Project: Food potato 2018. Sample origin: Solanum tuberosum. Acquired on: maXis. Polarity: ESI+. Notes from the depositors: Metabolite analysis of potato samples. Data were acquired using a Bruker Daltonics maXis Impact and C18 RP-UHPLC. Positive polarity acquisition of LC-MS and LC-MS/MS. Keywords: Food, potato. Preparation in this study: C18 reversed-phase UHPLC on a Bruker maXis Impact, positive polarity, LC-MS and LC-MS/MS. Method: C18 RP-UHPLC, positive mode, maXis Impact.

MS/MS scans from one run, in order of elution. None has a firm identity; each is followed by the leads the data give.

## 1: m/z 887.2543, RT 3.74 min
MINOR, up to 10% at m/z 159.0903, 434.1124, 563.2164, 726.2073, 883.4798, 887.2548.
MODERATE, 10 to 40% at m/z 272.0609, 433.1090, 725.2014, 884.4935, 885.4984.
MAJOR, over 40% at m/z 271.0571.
Tentatively Pelargonidin 3-(4'''-p-coumarylrutinoside)-5-glucoside, CC1OC(OCC2OC(Oc3cc4c(OC5OC(CO)C(O)C(O)C5O)cc(O)cc4[o+]c3-c3ccc(O)cc3)C(O)C(O)C2O)C(O)C(O)C1OC(=O)C=Cc1ccc(O)cc1 or a related isomer (C42H47O21, [M]+). Estimated probability 0.52.
Structure candidates for C42H47O21 [M]+, most likely first: Pelargonidin 3-(4'''-p-coumarylrutinoside)-5-glucoside, CC1OC(OCC2OC(Oc3cc4c(OC5OC(CO)C(O)C(O)C5O)cc(O)cc4[o+]c3-c3ccc(O)cc3)C(O)C(O)C2O)C(O)C(O)C1OC(=O)C=Cc1ccc(O)cc1 (0.20); none of these (0.80)
Assigned peaks: 271.0571 C15H11O5+; 433.1090 C21H21O10+; 725.2014 C36H37O16+ loss of C6H10O5; 887.2548 C42H47O21+ precursor

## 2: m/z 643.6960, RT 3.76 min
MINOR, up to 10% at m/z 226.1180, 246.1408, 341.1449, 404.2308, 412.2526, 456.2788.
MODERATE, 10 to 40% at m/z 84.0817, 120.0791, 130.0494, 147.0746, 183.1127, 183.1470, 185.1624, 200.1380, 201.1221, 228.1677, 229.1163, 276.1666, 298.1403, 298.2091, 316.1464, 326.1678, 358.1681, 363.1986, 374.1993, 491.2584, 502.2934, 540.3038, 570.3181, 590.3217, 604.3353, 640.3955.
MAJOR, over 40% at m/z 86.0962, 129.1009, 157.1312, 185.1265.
Small ions: 147.0746 C5H11N2O3+, 130.0494 C5H8NO3+, 86.0962 C5H12N+, 84.0817 C5H10N+. Possible markers: 86.0962 (leucine or isoleucine immonium). No confident formula. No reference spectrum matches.

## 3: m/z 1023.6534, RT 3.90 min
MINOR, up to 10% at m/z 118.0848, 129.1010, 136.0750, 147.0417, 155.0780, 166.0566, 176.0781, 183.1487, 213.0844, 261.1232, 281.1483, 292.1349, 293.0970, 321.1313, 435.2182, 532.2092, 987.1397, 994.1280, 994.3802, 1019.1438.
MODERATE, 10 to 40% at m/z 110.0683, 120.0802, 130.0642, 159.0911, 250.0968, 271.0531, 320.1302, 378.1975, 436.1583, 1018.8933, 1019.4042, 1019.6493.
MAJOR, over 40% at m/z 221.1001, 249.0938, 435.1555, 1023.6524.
Small ions: 130.0642 C9H8N+, 120.0802 C8H10N+, 118.0848 C5H12NO2+. Possible markers: 130.0642 (indole methylene). No confident formula. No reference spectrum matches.
